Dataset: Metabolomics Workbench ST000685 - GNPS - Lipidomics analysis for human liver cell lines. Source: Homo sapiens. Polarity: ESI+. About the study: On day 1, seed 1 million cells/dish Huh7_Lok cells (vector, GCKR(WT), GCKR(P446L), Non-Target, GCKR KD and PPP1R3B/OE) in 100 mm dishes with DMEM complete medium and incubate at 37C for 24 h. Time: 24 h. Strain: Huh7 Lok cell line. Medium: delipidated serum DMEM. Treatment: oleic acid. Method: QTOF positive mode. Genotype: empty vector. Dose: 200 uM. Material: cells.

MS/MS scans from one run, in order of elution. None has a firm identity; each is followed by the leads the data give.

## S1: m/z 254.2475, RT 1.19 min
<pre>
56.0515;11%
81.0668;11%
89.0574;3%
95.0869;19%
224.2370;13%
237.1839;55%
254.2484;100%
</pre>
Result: Ion formula probably C16H32NO+.

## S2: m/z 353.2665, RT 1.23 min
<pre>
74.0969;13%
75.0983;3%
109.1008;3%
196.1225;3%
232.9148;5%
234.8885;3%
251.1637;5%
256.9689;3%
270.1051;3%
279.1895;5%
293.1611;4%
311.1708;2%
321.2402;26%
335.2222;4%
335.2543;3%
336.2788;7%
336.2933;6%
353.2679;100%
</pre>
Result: Precursor loses H2O to 335.2543, CH4O to 321.2402. Low-mass fragments fit 109.1008 C8H13+, 74.0969 C4H12N+.

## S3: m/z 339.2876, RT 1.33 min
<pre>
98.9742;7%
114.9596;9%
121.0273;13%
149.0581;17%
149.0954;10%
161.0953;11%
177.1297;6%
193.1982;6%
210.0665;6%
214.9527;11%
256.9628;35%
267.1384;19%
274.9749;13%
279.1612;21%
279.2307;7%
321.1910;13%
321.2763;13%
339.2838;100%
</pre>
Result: Precursor loses H2O to 321.2763.
